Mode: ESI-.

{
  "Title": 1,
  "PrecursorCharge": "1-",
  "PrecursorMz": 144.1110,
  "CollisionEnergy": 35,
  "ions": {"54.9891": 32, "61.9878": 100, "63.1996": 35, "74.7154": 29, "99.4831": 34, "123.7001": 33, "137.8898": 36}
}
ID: Ion formula probably C8H15O2-. The selected precursor is its M+1 isotope peak. RT 610 s.

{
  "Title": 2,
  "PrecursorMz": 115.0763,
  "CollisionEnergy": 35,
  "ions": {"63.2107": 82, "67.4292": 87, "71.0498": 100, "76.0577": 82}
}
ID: Composition C6H11O2-; not identified further. This scan alone may not settle the call. Much of the strong signal is not assigned to this ion. The spectrum may be mixed. RT 610 s.

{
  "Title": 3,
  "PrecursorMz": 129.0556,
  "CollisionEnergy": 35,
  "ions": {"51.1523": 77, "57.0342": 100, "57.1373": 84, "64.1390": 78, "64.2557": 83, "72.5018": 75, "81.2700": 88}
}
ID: Composition C6H9O3-; not identified further. This scan alone may not settle the call. Much of the strong signal is not assigned to this ion. RT 610 s.

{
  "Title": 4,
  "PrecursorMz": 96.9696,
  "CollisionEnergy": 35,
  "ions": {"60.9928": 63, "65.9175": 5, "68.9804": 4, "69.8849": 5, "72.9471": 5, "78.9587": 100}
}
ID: Ion formula probably CH2ClO3-. This scan alone may not settle the call. RT 611 s.
Ranked candidates: chloromethanetriol, OC(O)(O)Cl as [M-H]-: 0.19; Carbonic acid, O=C(O)O as [M+Cl]-: 0.03; other: 0.78
Peak formulas, by exact mass: 60.9928 = CHO3- loss of HCl; 78.9587 = CClO2- loss of H2O

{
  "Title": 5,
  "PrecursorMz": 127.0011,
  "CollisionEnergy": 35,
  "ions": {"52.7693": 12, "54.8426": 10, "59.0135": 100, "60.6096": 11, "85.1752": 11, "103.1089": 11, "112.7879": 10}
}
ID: Ion formula probably C3H4NaO4-. Another ion of the same compound would help confirm this. RT 612 s.
Peak formulas, by exact mass: 59.0135 = C2H3O2- loss of CHNaO2

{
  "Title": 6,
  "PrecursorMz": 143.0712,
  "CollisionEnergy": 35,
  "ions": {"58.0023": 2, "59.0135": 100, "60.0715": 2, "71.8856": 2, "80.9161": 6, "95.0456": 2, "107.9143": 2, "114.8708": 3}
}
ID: Likely formula C7H12O3 ([M-H]-, ion C7H11O3-). This scan alone may not settle the call. The spectrum may be mixed. RT 612 s.
Peak formulas, by exact mass: 59.0135 = C2H3O2- loss of C5H8O

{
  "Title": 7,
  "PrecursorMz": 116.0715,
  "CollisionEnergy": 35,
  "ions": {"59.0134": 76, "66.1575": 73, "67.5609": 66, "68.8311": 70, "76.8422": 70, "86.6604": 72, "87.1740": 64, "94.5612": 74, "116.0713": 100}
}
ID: Composition C5H10NO2-; not identified further. This scan alone may not settle the call. Much of the strong signal is not assigned to this ion. RT 612 s.

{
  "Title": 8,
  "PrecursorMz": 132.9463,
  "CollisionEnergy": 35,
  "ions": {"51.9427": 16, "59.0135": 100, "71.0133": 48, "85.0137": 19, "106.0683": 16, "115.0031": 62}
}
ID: No confident formula. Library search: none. RT 613 s.

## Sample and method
Organism or sample type: Vibrio cholerae
Instrument: Thermo Fusion Orbitrap
Study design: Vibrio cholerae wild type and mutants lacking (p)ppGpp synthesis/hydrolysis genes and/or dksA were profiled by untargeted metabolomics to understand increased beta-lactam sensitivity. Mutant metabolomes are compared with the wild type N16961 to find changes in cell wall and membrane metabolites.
Material: bacterial cells
Strain: N16961 background
Method: hilic neg
Sample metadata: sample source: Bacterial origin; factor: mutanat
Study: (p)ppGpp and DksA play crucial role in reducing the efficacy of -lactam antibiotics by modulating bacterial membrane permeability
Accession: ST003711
